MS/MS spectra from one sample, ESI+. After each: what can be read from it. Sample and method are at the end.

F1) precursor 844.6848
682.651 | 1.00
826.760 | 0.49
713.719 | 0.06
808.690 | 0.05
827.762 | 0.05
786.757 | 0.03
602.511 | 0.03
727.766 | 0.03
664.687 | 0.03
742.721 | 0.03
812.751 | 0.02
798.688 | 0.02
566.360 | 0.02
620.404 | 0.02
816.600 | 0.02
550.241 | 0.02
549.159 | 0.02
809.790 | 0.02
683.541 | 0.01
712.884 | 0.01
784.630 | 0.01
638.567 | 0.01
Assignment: Ion formula probably C48H94NO10+. A better scan would help confirm this. tR 23.1 min.

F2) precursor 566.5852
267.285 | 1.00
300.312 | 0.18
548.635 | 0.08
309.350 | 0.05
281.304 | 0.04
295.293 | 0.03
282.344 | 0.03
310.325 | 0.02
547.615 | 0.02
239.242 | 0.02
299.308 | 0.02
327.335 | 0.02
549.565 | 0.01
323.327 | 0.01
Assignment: Ion formula probably C37H76NO2+. A better scan would help confirm this. Much of the strong signal is not assigned to this ion. tR 23.1 min.

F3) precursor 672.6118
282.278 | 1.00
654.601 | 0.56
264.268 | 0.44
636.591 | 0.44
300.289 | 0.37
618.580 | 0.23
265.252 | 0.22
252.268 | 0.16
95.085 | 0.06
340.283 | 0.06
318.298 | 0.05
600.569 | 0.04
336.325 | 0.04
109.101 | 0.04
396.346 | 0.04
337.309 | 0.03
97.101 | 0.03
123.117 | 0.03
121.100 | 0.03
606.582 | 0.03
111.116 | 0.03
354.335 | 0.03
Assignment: A weak lead: Cer 40:0;O5, C40H81NO6, [M+H]+. (p = 0.68). tR 23.1 min.
Assigned peaks: 654.601 = C40H80NO5+ (loss of H2O); 636.591 = C40H78NO4+ (loss of 2 H2O); 618.580 = C40H76NO3+ (loss of 3 H2O); 600.569 = C40H74NO2+ (loss of H8O4); 340.283 = C20H38NO3+; 336.325 = C22H42NO+; 318.298 = C18H40NO3+; 300.289 = C18H38NO2+; 282.278 = C18H36NO+; 265.252 = C18H33O+; 264.268 = C18H34N+; 252.268 = C17H34N+; 109.101 = C8H13+; 95.085 = C7H11+

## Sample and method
Source given for the study: soil microbial community
Instrument: LTQ Orbitrap Velos Pro
Time: 30 min after wet-up
Material: arid grassland soil
Method: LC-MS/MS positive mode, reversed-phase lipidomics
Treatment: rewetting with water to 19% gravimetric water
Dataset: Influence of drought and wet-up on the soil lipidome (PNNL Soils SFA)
Keywords: soil lipidomics, drought, wet-up
